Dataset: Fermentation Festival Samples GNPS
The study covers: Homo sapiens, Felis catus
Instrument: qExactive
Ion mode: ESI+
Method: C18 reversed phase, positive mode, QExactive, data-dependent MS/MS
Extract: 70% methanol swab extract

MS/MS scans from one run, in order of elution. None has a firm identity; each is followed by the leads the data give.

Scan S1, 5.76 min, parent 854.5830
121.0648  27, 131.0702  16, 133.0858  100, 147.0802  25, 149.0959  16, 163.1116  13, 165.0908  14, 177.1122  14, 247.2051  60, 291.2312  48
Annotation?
Fragments with one fitting formula: 163.1116 C11H15O+, 149.0959 C10H13O+, 133.0858 C6H13O3+, 131.0702 C6H11O3+, 121.0648 C8H9O+. Possible markers: 133.0858 (polyethylene glycol unit). No confident formula. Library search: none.

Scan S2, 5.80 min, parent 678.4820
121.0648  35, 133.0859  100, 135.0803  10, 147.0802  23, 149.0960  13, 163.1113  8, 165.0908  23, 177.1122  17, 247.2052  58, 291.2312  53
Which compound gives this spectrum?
Fragments with one fitting formula: 163.1113 C11H15O+, 149.0960 C10H13O+, 135.0803 C9H11O+, 133.0859 C6H13O3+, 121.0648 C8H9O+. Possible markers: 133.0859 (polyethylene glycol unit). No confident formula. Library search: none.

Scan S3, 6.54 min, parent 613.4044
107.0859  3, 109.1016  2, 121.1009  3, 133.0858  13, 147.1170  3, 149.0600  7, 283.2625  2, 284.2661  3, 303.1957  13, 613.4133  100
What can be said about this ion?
Fragments with one fitting formula: 147.1170 C11H15+, 133.0858 C6H13O3+, 109.1016 C8H13+, 107.0859 C8H11+. Possible markers: 133.0858 (polyethylene glycol unit). No confident formula. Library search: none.

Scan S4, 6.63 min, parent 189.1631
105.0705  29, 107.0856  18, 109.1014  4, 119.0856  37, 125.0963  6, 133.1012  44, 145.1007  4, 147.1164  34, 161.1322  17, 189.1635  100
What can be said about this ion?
Fragments with one fitting formula: 161.1322 C12H17+, 147.1164 C11H15+, 145.1007 C11H13+, 133.1012 C10H13+, 119.0856 C9H11+, 109.1014 C8H13+, 107.0856 C8H11+. No confident formula. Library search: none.

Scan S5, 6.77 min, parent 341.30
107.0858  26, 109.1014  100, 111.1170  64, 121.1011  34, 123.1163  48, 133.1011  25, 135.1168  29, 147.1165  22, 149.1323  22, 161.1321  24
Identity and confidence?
Fragments with one fitting formula: 135.1168 C10H15+, 133.1011 C10H13+, 123.1163 C9H15+, 111.1170 C8H15+, 109.1014 C8H13+, 107.0858 C8H11+. No confident formula. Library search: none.

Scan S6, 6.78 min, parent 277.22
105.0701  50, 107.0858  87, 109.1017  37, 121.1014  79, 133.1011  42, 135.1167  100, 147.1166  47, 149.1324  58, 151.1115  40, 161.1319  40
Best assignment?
No confident formula. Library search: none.

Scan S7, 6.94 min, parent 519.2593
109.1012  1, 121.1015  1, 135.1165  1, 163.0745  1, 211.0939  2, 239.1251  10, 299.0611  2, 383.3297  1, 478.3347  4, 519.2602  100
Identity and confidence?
Fragments with one fitting formula: 135.1165 C10H15+, 109.1012 C8H13+. No confident formula. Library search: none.

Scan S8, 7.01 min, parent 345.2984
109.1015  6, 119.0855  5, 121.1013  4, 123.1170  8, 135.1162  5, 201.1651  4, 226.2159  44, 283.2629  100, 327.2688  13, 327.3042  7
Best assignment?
Fragments with one fitting formula: 123.1170 C9H15+, 109.1015 C8H13+. No confident formula. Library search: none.

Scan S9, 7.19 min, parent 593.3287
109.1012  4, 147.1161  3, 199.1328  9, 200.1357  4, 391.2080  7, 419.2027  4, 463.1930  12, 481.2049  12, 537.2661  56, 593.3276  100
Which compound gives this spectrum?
Fragments with one fitting formula: 147.1161 C11H15+, 109.1012 C8H13+. No confident formula. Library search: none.

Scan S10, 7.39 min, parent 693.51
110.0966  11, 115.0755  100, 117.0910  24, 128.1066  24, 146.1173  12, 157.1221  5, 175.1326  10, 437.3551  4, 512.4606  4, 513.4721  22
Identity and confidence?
Fragments with one fitting formula: 146.1173 C7H16NO2+, 128.1066 C7H14NO+, 117.0910 C6H13O2+, 115.0755 C6H11O2+, 110.0966 C7H12N+. No confident formula. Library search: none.

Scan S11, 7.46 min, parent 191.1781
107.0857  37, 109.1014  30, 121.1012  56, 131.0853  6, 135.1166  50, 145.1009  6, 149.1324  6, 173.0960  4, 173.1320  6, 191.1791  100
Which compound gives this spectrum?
Fragments with one fitting formula: 149.1324 C11H17+, 135.1166 C10H15+, 109.1014 C8H13+, 107.0857 C8H11+. No confident formula. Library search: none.

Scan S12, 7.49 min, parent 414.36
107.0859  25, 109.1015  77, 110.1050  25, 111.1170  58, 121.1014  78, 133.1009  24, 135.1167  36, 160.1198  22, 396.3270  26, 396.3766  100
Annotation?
Fragments with one fitting formula: 135.1167 C10H15+, 133.1009 C10H13+, 111.1170 C8H15+, 109.1015 C8H13+, 107.0859 C8H11+. No confident formula. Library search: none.

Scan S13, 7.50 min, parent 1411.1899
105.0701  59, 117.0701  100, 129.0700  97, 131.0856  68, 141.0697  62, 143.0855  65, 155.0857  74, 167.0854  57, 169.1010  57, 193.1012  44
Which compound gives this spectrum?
Fragments with one fitting formula: 169.1010 C13H13+, 155.0857 C12H11+, 143.0855 C11H11+, 141.0697 C11H9+, 131.0856 C10H11+, 129.0700 C10H9+, 117.0701 C9H9+, 105.0701 C8H9+. No confident formula. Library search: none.

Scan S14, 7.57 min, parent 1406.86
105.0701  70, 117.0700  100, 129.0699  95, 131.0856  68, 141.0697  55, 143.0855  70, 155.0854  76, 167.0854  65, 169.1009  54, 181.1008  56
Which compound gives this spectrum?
Fragments with one fitting formula: 169.1009 C13H13+, 155.0854 C12H11+, 143.0855 C11H11+, 141.0697 C11H9+, 131.0856 C10H11+, 129.0699 C10H9+, 117.0700 C9H9+, 105.0701 C8H9+. No confident formula. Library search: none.

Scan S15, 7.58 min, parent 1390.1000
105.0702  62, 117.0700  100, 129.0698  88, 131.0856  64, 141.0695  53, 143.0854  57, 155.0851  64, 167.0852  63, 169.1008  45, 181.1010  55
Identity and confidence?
Fragments with one fitting formula: 169.1008 C13H13+, 155.0851 C12H11+, 143.0854 C11H11+, 141.0695 C11H9+, 131.0856 C10H11+, 129.0698 C10H9+, 117.0700 C9H9+, 105.0702 C8H9+. No confident formula. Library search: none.

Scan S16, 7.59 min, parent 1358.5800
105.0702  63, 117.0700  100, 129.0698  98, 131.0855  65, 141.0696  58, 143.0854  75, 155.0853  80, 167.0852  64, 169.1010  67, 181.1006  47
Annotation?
Fragments with one fitting formula: 169.1010 C13H13+, 155.0853 C12H11+, 143.0854 C11H11+, 141.0696 C11H9+, 131.0855 C10H11+, 129.0698 C10H9+, 117.0700 C9H9+, 105.0702 C8H9+. No confident formula. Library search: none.

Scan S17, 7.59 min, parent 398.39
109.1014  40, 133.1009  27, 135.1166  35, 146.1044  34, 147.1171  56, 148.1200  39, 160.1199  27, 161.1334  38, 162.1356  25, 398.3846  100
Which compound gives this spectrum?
Fragments with one fitting formula: 147.1171 C11H15+, 135.1166 C10H15+, 133.1009 C10H13+, 109.1014 C8H13+. No confident formula. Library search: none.

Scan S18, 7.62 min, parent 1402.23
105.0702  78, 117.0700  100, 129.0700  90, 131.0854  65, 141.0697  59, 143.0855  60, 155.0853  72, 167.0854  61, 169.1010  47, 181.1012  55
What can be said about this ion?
Fragments with one fitting formula: 169.1010 C13H13+, 155.0853 C12H11+, 143.0855 C11H11+, 141.0697 C11H9+, 131.0854 C10H11+, 129.0700 C10H9+, 117.0700 C9H9+, 105.0702 C8H9+. No confident formula. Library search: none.

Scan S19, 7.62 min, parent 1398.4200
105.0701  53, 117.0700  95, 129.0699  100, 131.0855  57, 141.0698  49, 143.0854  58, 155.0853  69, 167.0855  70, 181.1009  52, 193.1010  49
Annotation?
Fragments with one fitting formula: 155.0853 C12H11+, 143.0854 C11H11+, 141.0698 C11H9+, 131.0855 C10H11+, 129.0699 C10H9+, 117.0700 C9H9+, 105.0701 C8H9+. No confident formula. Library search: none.

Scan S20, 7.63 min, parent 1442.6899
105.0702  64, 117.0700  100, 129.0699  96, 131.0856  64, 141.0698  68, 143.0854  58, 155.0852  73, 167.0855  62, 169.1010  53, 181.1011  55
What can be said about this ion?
Fragments with one fitting formula: 169.1010 C13H13+, 155.0852 C12H11+, 143.0854 C11H11+, 141.0698 C11H9+, 131.0856 C10H11+, 129.0699 C10H9+, 117.0700 C9H9+, 105.0702 C8H9+. No confident formula. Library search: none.

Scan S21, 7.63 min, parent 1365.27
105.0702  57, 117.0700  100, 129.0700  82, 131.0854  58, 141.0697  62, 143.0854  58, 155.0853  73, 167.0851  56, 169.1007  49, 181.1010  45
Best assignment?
Fragments with one fitting formula: 169.1007 C13H13+, 155.0853 C12H11+, 143.0854 C11H11+, 141.0697 C11H9+, 131.0854 C10H11+, 129.0700 C10H9+, 117.0700 C9H9+, 105.0702 C8H9+. No confident formula. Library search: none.

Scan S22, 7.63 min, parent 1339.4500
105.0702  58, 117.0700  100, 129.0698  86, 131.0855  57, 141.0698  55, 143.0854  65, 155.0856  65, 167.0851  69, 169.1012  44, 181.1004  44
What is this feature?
Fragments with one fitting formula: 169.1012 C13H13+, 155.0856 C12H11+, 143.0854 C11H11+, 141.0698 C11H9+, 131.0855 C10H11+, 129.0698 C10H9+, 117.0700 C9H9+, 105.0702 C8H9+. No confident formula. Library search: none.

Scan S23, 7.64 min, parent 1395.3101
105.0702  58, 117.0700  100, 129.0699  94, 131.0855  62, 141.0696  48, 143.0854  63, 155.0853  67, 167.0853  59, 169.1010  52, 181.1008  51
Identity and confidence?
Fragments with one fitting formula: 169.1010 C13H13+, 155.0853 C12H11+, 143.0854 C11H11+, 141.0696 C11H9+, 131.0855 C10H11+, 129.0699 C10H9+, 117.0700 C9H9+, 105.0702 C8H9+. No confident formula. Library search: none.

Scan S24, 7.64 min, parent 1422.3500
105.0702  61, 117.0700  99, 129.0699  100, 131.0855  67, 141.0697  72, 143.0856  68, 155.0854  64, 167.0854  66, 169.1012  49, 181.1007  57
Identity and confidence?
Fragments with one fitting formula: 169.1012 C13H13+, 155.0854 C12H11+, 143.0856 C11H11+, 141.0697 C11H9+, 131.0855 C10H11+, 129.0699 C10H9+, 117.0700 C9H9+, 105.0702 C8H9+. No confident formula. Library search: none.

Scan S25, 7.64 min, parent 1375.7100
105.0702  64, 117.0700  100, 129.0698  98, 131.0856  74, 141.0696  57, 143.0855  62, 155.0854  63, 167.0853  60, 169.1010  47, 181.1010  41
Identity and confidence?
Fragments with one fitting formula: 169.1010 C13H13+, 155.0854 C12H11+, 143.0855 C11H11+, 141.0696 C11H9+, 131.0856 C10H11+, 129.0698 C10H9+, 117.0700 C9H9+, 105.0702 C8H9+. No confident formula. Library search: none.

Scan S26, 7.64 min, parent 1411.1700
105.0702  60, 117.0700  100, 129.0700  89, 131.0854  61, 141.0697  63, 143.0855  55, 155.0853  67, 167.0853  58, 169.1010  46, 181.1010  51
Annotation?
Fragments with one fitting formula: 169.1010 C13H13+, 155.0853 C12H11+, 143.0855 C11H11+, 141.0697 C11H9+, 131.0854 C10H11+, 129.0700 C10H9+, 117.0700 C9H9+, 105.0702 C8H9+. No confident formula. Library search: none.

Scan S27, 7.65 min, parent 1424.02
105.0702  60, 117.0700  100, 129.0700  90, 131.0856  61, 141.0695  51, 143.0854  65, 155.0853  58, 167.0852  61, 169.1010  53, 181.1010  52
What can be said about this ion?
Fragments with one fitting formula: 169.1010 C13H13+, 155.0853 C12H11+, 143.0854 C11H11+, 141.0695 C11H9+, 131.0856 C10H11+, 129.0700 C10H9+, 117.0700 C9H9+, 105.0702 C8H9+. No confident formula. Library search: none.

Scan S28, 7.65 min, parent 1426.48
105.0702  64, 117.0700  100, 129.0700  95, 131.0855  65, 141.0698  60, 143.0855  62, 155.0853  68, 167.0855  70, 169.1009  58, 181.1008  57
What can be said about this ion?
Fragments with one fitting formula: 169.1009 C13H13+, 155.0853 C12H11+, 143.0855 C11H11+, 141.0698 C11H9+, 131.0855 C10H11+, 129.0700 C10H9+, 117.0700 C9H9+, 105.0702 C8H9+. No confident formula. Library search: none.

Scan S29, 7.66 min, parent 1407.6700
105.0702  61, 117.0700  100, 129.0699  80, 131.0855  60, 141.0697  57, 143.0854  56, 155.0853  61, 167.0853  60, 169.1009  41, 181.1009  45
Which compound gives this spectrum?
Fragments with one fitting formula: 169.1009 C13H13+, 155.0853 C12H11+, 143.0854 C11H11+, 141.0697 C11H9+, 131.0855 C10H11+, 129.0699 C10H9+, 117.0700 C9H9+, 105.0702 C8H9+. No confident formula. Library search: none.

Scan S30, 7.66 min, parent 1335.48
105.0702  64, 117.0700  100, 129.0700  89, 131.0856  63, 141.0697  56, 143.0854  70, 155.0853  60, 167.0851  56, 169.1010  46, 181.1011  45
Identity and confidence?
Fragments with one fitting formula: 169.1010 C13H13+, 155.0853 C12H11+, 143.0854 C11H11+, 141.0697 C11H9+, 131.0856 C10H11+, 129.0700 C10H9+, 117.0700 C9H9+, 105.0702 C8H9+. No confident formula. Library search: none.

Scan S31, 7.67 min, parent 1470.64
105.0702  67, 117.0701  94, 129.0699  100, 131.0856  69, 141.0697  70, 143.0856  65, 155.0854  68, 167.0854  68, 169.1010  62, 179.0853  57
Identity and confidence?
Fragments with one fitting formula: 169.1010 C13H13+, 155.0854 C12H11+, 143.0856 C11H11+, 141.0697 C11H9+, 131.0856 C10H11+, 129.0699 C10H9+, 117.0701 C9H9+, 105.0702 C8H9+. No confident formula. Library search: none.

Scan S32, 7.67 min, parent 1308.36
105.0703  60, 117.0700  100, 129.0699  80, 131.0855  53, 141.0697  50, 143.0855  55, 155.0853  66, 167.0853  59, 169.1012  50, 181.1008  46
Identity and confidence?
Fragments with one fitting formula: 169.1012 C13H13+, 155.0853 C12H11+, 143.0855 C11H11+, 141.0697 C11H9+, 131.0855 C10H11+, 129.0699 C10H9+, 117.0700 C9H9+, 105.0703 C8H9+. No confident formula. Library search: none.

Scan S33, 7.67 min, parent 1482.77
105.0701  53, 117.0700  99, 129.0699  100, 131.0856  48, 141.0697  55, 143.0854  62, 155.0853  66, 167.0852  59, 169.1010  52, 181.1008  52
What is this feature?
Fragments with one fitting formula: 169.1010 C13H13+, 155.0853 C12H11+, 143.0854 C11H11+, 141.0697 C11H9+, 131.0856 C10H11+, 129.0699 C10H9+, 117.0700 C9H9+, 105.0701 C8H9+. No confident formula. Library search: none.

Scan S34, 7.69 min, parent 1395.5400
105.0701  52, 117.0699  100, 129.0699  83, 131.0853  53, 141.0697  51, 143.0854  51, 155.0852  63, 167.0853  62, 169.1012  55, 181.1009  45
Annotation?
Fragments with one fitting formula: 169.1012 C13H13+, 155.0852 C12H11+, 143.0854 C11H11+, 141.0697 C11H9+, 131.0853 C10H11+, 129.0699 C10H9+, 117.0699 C9H9+, 105.0701 C8H9+. No confident formula. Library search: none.
